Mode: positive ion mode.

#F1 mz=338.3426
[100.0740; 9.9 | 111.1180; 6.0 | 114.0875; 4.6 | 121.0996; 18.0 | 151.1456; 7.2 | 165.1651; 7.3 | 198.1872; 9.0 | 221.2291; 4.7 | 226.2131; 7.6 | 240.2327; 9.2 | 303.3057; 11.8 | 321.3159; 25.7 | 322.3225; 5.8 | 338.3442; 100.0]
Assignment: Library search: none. Formula: undetermined. Losses from the precursor: NH3 to 321.3159, H2O + NH3 to 303.3057. tR 6.2 min.

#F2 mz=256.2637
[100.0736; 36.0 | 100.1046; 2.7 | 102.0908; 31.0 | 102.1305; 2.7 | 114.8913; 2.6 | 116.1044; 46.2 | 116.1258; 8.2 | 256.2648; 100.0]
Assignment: C16H34NO+; most likely C16H33NO as [M+H]+. No structure assigned. tR 5.2 min.

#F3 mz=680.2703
[109.0652; 12.6 | 135.0800; 20.7 C9H11O+ | 151.0742; 9.3 C9H11O2+ | 179.1031; 13.3 | 219.1352; 6.5 | 288.0488; 20.9 | 331.1953; 12.8 | 333.2054; 10.9 | 410.1200; 17.8 | 438.8801; 8.5 | 602.2375; 13.8 | 620.2448; 32.1 C33H33F3N5O4+ (loss of C2H4O2) | 621.2557; 12.0 | 680.2691; 100.0 C35H37F3N5O6+ (precursor)]
Assignment: Tentative composition C35H37F3N5O6+. This scan alone may not settle the call. tR 3.8 min.
Possible structures for C35H36F3N5O6 [M+H]+ (probability): COc1ccc(CNC(=O)CN2CCc3c(-c4cccc(OC(F)(F)F)c4)ccc(CNC(=O)C4CC4c4nc(C)no4)c3C2)c(OC)c1, p=0.24; not listed, p=0.76

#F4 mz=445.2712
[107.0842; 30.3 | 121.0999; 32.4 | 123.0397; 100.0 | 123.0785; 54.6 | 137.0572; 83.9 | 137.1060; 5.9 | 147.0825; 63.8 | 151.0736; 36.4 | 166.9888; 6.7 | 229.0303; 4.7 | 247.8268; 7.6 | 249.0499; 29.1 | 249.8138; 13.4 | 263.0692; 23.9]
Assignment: Tentative composition C23H42O6P+. This scan alone may not settle the call. tR 5.5 min.

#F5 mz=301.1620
[163.0117; 11.9 | 163.0729; 100.0 C6H7N6+ | 195.0968; 7.7 | 195.1941; 3.0 | 207.1026; 5.9 | 223.8833; 3.5 | 225.1055; 92.4 | 226.1121; 8.4 | 239.1249; 32.5 C9H15N6O2+ (loss of C2H6O2) | 239.1666; 2.2]
Assignment: C11H21N6O4+; most likely C11H20N6O4 as [M+H]+. No structure assigned. tR 2.1 min.
Possible structures (probability): COCNc1nc(N(CO)COC)nc(N(CO)COC)n1 as [M+H-H2O]+, p=0.18; COCNc1nc(NC(C)=O)nc(N(COC)COC)n1 as [M+H]+, p=0.07; COCN(CO)c1nc(NCO)nc(N(COC)COC)n1 as [M+H-H2O]+, p=0.06; COCNc1nc(N(C)COC)nc(N(C=O)COC)n1 as [M+H]+, p=0.04; not listed, p=0.65

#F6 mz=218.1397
[133.0511; 2.8 | 150.0768; 100.0 C6H8N5+ (loss of C5H8) | 151.0738; 3.8 | 162.0771; 48.6 C7H8N5+ (loss of C4H8) | 218.1404; 36.3 C11H16N5+ (precursor)]
Assignment: [M+H]+ of C11H15N5; best candidate, uncertain: 9-methyl-N-(3-methylbut-2-enyl)purin-6-amine, CC(C)=CCNc1ncnc2c1ncn2C. tR 2.0 min.
Possible structures for C11H15N5 [M+H]+ (probability): 9-methyl-N-(3-methylbut-2-enyl)purin-6-amine, CC(C)=CCNc1ncnc2c1ncn2C, p=0.51; CC(C)=CCNc1ncnc2c1cnn2C, p=0.07; 7-methyl-N-(3-methylbut-2-enyl)purin-6-amine, CC(C)=CCNc1ncnc2ncn(C)c12, p=0.07; not listed, p=0.35

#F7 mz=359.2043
[136.0649; 2.2 | 177.0434; 9.1 | 177.0884; 100.0 C7H9N6+ | 177.1435; 3.6 | 177.1898; 2.3 | 178.0919; 21.7 | 207.0807; 3.4 | 207.0973; 13.8 C7H15N2O5+ | 208.0810; 5.5 | 208.0938; 6.0 C6H14N3O5+ | 253.1336; 4.1]
Assignment: Composition C14H27N6O5+; not identified further. This scan alone may not settle the call. tR 2.8 min.
Possible structures for C14H28N6O6 [M+H-H2O]+ (probability): COCN(CO)c1nc(N(COC)COC)nc(N(COC)COC)n1, p=0.30; not listed, p=0.70

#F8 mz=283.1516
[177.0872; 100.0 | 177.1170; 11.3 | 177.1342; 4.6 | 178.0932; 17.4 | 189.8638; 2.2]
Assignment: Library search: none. Formula: undetermined. tR 2.8 min.

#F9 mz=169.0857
[109.0635; 16.9 C7H9O+ (loss of C2H4O2) | 110.0733; 29.3 | 119.0503; 4.9 | 119.1219; 4.2 | 123.0802; 3.9 C8H11O+ (loss of CH2O2) | 127.0377; 14.5 C6H7O3+ (loss of C3H6) | 127.0659; 2.4 | 140.0464; 24.9 C7H8O3+• | 141.0898; 21.8 C8H13O2+ (loss of CO) | 151.0749; 17.8 C9H11O2+ (loss of H2O) | 151.1249; 1.7 | 153.0507; 12.4 | 154.0596; 23.6 | 169.0863; 100.0 C9H13O3+ (precursor)]
Assignment: C9H13O3+; most likely C9H12O3 as [M+H]+. No structure assigned. tR 2.6 min.
Possible structures for C9H12O3 [M+H]+ (probability): 6-ethenyl-3,6-dimethyl-5-methylidene-1,4-dioxan-2-one, C=CC1(C)OC(=O)C(C)OC1=C, p=0.29; 2-prop-1-en-2-yl-5,7-dioxaspiro[2.5]octan-6-one, C=C(C)C1CC12COC(=O)OC2, p=0.05; not listed, p=0.66

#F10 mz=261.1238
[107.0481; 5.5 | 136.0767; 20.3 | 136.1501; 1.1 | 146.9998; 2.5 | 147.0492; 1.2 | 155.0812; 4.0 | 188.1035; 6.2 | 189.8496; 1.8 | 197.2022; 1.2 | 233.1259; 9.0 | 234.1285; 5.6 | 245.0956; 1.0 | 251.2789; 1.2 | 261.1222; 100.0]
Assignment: Composition C14H17N2O3+; not identified further. This scan alone may not settle the call. tR 1.5 min.

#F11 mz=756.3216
[151.0750; 9.7 C9H11O2+ | 163.1087; 6.9 | 200.1208; 5.8 | 279.1761; 6.2 | 333.0712; 7.3 | 664.2620; 8.2 C32H42NO14+ (loss of C7H8) | 706.2666; 11.3 | 706.3012; 4.7 C35H48NO14+ (loss of C4H2) | 724.2916; 100.0 C38H46NO13+ (loss of CH4O) | 724.6540; 5.3 | 725.1597; 5.0 | 725.2975; 26.7 | 725.6279; 5.0 | 728.1703; 4.7]
Assignment: Tentative composition C39H50NO14+. tR 3.4 min.
Possible structures for C39H49NO14 [M+H]+ (probability): Rifamycin b, COC1C=COC2(C)Oc3c(C)c(O)c4c(O)c(cc(OCC(=O)O)c4c3C2=O)N=C(O)C(C)=CC=CC(C)C(O)C(C)C(O)C(C)C(OC(C)=O)C1C, p=0.46; not listed, p=0.54

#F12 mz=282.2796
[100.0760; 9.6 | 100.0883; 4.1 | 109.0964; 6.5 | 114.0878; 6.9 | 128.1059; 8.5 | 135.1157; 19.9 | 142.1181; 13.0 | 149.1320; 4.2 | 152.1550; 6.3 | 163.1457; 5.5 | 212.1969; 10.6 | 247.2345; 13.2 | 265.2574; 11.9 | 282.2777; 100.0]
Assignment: Probably FA 18:1 amide, C18H35NO, as [M+H]+. tR 5.3 min.

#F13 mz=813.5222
[416.7732; 3.5 | 418.2548; 100.0 | 418.3367; 4.1 | 418.4200; 6.2 | 419.2581; 37.9 | 419.2989; 8.3 C22H43O7+ | 419.5059; 5.1 | 420.1065; 2.9 | 454.9245; 2.3 | 532.0970; 3.8 | 813.5112; 13.2]
Assignment: [2M+Na]+ of C22H37NO5; best candidate, uncertain: Saliniketal A, CC(=CC=CC(C)C(O)C(C)C(O)C(C)C1OC2(C)CCC(O2)C1C)C(N)=O. This ion alone may not settle the call. tR 3.0 min.

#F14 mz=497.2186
[144.1025; 49.0 C7H14NO2+ | 144.1617; 1.4 | 349.1331; 5.2 C24H17N2O+ | 350.1286; 2.8 C23H16N3O+ | 350.1507; 1.3 | 495.3487; 1.8 | 497.2182; 100.0 C29H29N4O4+ (precursor)]
Assignment: C29H29N4O4+; most likely C29H28N4O4 as [M+H]+. No structure assigned. Class: Indoles and derivatives. This scan alone may not settle the call. tR 2.7 min.
Possible structures for C29H28N4O4 [M+H]+ (probability): 4'-N-methyl-5'-hydroxystaurosporine, COC1C(N(C)C)C(O)C2OC1(C)n1c3ccccc3c3c4c(c5c6ccccc6n2c5c31)C(=O)NC4, p=0.12; COC1C(N(C)C)CC2OC1(C)n1c3ccccc3c3c4c(c5c6ccccc6n2c5c31)C(=O)NC4O (in silico), p=0.03; not listed, p=0.85

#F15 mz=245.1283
[119.9818; 0.8 | 120.0801; 23.7 C8H10N+ | 120.1303; 0.9 | 120.1399; 0.5 | 153.1084; 1.2 | 154.0718; 11.4 | 154.1119; 0.7 | 200.1061; 2.2 C13H14NO+ (loss of CH3NO) | 245.1280; 100.0 C14H17N2O2+ (precursor)]
Assignment: [M+H]+ of C14H16N2O2; a weak lead is cyclo(L-Phe-D-Pro), O=C1NC(Cc2ccccc2)C(=O)N2CCCC12 or something close to it. Class: Carboxylic acids and derivatives. tR 2.0 min.
Possible structures for C14H16N2O2 [M+H]+ (probability): cyclo(L-Phe-D-Pro), O=C1NC(Cc2ccccc2)C(=O)N2CCCC12, p=0.64; 3-benzyl-6-propan-2-ylidenepiperazine-2,5-dione, CC(C)=C1NC(=O)C(Cc2ccccc2)NC1=O, p=0.04; not listed, p=0.32

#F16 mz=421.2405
[177.0874; 22.1 | 207.0984; 44.9 | 283.1517; 100.0 | 283.2189; 2.5 | 284.1541; 9.1 | 329.1902; 19.0 | 359.2033; 59.8 C14H27N6O5+ from *CN(COC)c1nc(N(COC)COC)nc(N(COC)COC)n1 | 360.2086; 6.0 | 389.2086; 3.5]
Assignment: [M+H]+ of C16H32N6O7, probably COCOCN(COC)c1nc(N(COC)COC)nc(N(COC)COC)n1. Class: Organonitrogen compounds. tR 2.9 min.
Possible structures for C16H32N6O7 [M+H]+ (probability): COCOCN(COC)c1nc(N(COC)COC)nc(N(COC)COC)n1, p=0.74; not listed, p=0.26

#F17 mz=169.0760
[115.0537; 100.0 C9H7+ (loss of C2H2N2) | 115.1040; 2.2 | 115.1191; 2.1 | 116.0552; 8.0 | 128.0490; 2.7 | 140.0470; 6.3 | 141.0408; 7.0 | 142.0641; 8.5 C10H8N+ (loss of HCN) | 169.0744; 14.9 C11H9N2+ (precursor)]
Assignment: [M+H]+ of C11H8N2; best candidate, uncertain: Norharman, c1ccc2c(c1)[nH]c1cnccc12. Class: Indoles and derivatives. tR 1.8 min.
Possible structures for C11H8N2 [M+H]+ (probability): Norharman, c1ccc2c(c1)[nH]c1cnccc12, p=0.58; 5-Carboline, c1ccc2c(c1)[nH]c1ccncc12, p=0.05; not listed, p=0.37

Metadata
Organism or sample type: Salinispora arenicola
Mass spectrometer: 6520 Quadrupole Time-of-Flight LC/MS
Study design: Twenty-one Salinispora strains were grown in A1 medium in triplicate and extracted with ethyl acetate after 7 and 12 days of culture. The study profiles chemical diversity (chemotyping) across species and strains, with medium blanks as controls.
Strain: CNH_643
Medium: A1 medium
Setting: isolation site: Sea of Cortez
Extract: ethyl acetate
Time: day 7
Title: Salinispora chemotyping project
Keywords: salinispora
